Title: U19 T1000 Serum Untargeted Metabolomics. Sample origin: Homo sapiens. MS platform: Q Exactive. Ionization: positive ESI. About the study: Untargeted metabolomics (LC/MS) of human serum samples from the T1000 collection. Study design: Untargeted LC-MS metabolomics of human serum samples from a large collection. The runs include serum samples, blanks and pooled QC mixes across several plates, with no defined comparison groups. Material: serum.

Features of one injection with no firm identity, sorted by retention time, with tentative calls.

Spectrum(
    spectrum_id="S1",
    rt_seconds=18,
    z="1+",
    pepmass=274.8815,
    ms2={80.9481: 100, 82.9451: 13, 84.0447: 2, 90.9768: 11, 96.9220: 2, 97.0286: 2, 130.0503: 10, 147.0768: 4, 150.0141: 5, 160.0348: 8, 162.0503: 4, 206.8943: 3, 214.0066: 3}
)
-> Reads as inorganic or metal-containing ion. (p = 0.80)

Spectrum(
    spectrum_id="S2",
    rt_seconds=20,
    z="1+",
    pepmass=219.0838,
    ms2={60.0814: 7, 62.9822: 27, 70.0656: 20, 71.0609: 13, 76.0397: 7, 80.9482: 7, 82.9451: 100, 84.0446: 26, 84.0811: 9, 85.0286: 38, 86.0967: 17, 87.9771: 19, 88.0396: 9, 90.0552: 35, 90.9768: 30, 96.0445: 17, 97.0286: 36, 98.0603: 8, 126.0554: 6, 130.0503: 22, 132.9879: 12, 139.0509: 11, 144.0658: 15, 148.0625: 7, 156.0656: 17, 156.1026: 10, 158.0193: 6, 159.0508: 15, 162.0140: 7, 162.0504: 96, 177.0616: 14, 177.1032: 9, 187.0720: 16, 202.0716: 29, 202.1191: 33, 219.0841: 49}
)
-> Low-mass fragments fit 144.0658 C6H10NO3+, 126.0554 C6H8NO2+, 98.0603 C5H8NO+, 96.0445 C5H6NO+, 90.0552 C3H8NO2+, 88.0396 C3H6NO2+, 84.0811 C5H10N+, 84.0446 C4H6NO+, 76.0397 C2H6NO2+, 71.0609 C3H7N2+, 70.0656 C4H8N+. Often a marker: 84.0446 (glutamate or glutamine fragment), 70.0656 (proline immonium); isomers are possible.

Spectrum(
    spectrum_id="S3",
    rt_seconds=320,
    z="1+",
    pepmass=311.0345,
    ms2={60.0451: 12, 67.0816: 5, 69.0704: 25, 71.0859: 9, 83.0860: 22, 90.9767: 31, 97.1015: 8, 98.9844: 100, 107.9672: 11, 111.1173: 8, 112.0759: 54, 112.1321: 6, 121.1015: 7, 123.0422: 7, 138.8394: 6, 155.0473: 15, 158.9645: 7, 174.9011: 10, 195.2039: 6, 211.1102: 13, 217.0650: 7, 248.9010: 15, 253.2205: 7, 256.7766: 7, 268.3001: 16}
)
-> Low-mass fragments fit 97.1015 C7H13+, 83.0860 C6H11+, 71.0859 C5H11+, 69.0704 C5H9+, 60.0451 C2H6NO+.

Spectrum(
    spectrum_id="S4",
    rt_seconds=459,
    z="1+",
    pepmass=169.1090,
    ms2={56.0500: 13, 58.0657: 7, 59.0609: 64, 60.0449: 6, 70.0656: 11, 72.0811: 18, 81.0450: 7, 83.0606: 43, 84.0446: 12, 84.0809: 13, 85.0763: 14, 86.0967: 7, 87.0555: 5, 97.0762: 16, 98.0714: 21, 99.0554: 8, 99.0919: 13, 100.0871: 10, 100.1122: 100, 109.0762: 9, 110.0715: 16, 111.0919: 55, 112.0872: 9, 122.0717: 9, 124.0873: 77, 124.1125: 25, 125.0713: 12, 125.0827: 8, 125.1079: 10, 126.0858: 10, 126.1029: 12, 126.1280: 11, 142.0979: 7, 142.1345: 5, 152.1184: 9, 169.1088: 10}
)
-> Ion formula C7H13N4O+; adduct and structure open. (p = 0.96).
Fragment ions: 56.0500: C3H6N+; 58.0657: C3H8N+; 59.0609: C2H7N2+; 60.0449: C2H6NO+; 70.0656: C4H8N+ (C3H5N3O lost); 72.0811: C4H10N+ (C3H3N3O lost); 81.0450: C4H5N2+ (C3H8N2O lost); 83.0606: C4H7N2+ (C3H6N2O lost); 84.0446: C4H6NO+ (C3H7N3 lost); 84.0809: C5H10N+ (C2H3N3O lost); 85.0763: C4H9N2+ (C3H4N2O lost); 86.0967: C5H12N+ (C2HN3O lost); 87.0555: C3H7N2O+ (C4H6N2 lost); 97.0762: C5H9N2+ (C2H4N2O lost); 98.0714: C4H8N3+ (C3H5NO lost); 99.0554: C4H7N2O+ (C3H6N2 lost); 99.0919: C5H11N2+ (C2H2N2O lost); 100.0871: C4H10N3+ (C3H3NO lost); 109.0762: C6H9N2+ (CH4N2O lost); 110.0715: C5H8N3+ (C2H5NO lost); 111.0919: C6H11N2+ (CH2N2O lost); 112.0872: C5H10N3+ (C2H3NO lost); 122.0717: C6H8N3+ (CH5NO lost); 124.0873: C6H10N3+ (CH3NO lost); 125.0713: C6H9N2O+ (CH4N2 lost); 125.0827: C5H9N4+ (C2H4O lost); 126.1029: C6H12N3+ (HNCO lost); 142.0979: C6H12N3O+ (HCN lost); 169.1088: C7H13N4O+ precursor
